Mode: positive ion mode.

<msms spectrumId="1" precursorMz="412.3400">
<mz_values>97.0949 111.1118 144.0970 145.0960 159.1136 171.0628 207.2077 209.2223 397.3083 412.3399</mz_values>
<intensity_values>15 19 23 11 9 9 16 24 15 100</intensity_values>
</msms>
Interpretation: Tentative composition C24H46NO4+. This scan alone may not settle the call. Much of the strong signal is not assigned to this ion. tR 5.8 min.

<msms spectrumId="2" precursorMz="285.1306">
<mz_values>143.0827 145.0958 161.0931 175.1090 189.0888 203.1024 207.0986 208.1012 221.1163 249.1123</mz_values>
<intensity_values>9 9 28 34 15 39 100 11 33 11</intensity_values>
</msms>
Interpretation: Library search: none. Formula: undetermined. Mass differences fit CH2O2 + H2O to 221.1163. By mass alone: 145.0958 C6H13N2O2+. tR 2.5 min.

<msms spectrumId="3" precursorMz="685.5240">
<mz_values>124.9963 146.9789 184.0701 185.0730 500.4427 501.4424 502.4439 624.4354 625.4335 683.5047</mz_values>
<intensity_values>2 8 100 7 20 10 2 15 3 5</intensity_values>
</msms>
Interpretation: Composition C38H74N2O6P+; not identified further. tR 7.6 min.

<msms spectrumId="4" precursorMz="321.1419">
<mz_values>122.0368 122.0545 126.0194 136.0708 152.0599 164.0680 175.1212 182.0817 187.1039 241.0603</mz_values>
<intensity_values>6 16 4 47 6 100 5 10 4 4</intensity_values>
<label>"" "" "C5H4NO3+" "" "" "" "C11H15N2+" "C9H12NO3+" "" "C13H9N2O3+"</label>
</msms>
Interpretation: Tentative composition C16H21N2O5+. This scan alone may not settle the call. tR 2.9 min.
Possible structures for C16H20N2O5 [M+H]+ (probability): CC(C)C(NC(=O)N1Cc2ccccc2CC1C(=O)O)C(=O)O, p=19% | CC(NC(C)C(=O)N1Cc2ccccc2CC1C(=O)O)C(=O)O, p=12% | not listed, p=69%

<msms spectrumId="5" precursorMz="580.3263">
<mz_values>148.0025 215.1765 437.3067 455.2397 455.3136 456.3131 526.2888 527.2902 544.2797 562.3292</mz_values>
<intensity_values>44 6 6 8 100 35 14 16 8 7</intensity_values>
<label>"" "" "" "C22H40NaO6S+" "" "" "" "" "" ""</label>
</msms>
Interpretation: Tentative composition C29H51NNaO7S+. Class: Steroids and steroid derivatives. tR 6.1 min.

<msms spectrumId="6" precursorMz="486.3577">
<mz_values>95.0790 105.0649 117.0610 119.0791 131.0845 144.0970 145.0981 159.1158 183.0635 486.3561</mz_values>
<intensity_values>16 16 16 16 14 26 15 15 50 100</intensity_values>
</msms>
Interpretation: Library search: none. Formula: undetermined. By mass alone: 105.0649 C3H9N2O2+. tR 6.0 min.

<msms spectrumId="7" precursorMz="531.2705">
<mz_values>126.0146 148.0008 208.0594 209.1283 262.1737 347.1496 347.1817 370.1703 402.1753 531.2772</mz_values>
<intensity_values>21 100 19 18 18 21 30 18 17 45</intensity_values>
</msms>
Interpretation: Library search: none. Formula: undetermined. tR 3.9 min.

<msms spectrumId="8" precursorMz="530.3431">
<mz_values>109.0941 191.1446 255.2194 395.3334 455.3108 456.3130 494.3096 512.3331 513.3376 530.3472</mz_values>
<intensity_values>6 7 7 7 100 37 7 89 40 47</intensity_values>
<label>"" "C13H19O+" "" "C28H43O+" "C27H44NaO4+" "" "" "C29H47NNaO5+" "" "precursor"</label>
</msms>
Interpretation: Tentative composition C29H49NNaO6+. tR 5.1 min.

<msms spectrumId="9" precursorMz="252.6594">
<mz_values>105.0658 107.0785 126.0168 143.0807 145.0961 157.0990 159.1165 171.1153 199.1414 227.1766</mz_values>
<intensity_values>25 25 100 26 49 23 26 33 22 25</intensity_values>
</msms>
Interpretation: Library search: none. Formula: undetermined. tR 4.6 min.

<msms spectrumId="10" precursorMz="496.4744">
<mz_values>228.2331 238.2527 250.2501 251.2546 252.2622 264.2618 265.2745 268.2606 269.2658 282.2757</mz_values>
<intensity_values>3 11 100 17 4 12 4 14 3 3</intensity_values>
<label>"" "C16H32N+" "C17H32N+" "" "" "" "" "C17H34NO+" "" ""</label>
</msms>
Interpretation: A weak lead: Cer 31:1;O2, C31H61NO3, [M+H]+. tR 8.7 min.

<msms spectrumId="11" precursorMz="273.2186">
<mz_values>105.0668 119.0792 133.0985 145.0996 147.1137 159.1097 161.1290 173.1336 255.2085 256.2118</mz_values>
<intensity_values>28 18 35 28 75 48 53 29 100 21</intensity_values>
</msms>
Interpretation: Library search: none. Tentative formulas, best first: C14H29N2O3+, score 0.55. If right, neutral C14H28N2O3, [M+H]+. If C14H29N2O3+: main product ions: 255.2085 C14H27N2O2+, 173.1336 C13H17+, 161.1290 C7H17N2O2+, 147.1137 C6H15N2O2+, 145.0996 C11H13+, 105.0668 C3H9N2O2+. Mass differences fit H2O to 255.2085. tR 5.9 min.

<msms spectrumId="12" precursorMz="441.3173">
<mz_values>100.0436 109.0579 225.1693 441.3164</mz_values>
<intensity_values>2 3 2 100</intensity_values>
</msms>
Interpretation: Tentative composition C25H45O6+. This scan alone may not settle the call. tR 6.6 min.

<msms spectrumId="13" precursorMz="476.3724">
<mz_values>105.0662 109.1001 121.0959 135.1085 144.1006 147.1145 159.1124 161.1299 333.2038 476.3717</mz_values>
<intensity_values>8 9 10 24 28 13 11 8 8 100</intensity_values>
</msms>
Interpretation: Tentative composition C29H50NO4+. tR 6.1 min.

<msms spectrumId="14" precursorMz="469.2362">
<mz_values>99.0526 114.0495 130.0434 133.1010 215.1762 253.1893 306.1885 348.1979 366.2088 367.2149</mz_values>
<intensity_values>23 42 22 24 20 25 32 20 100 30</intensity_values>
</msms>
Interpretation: Composition C26H38NaO4S+; not identified further. This ion alone may not settle the call. Much of the strong signal is not assigned to this ion. tR 5.2 min.

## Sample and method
Source given for the study: animalia
Acquired on: maXis
Preparation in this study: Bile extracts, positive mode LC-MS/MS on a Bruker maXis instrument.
Method: positive mode LC-MS/MS, maXis
Material: bile
Study: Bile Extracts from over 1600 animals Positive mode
Keywords: Bile Acids, Animals, Bile Salts
Accession: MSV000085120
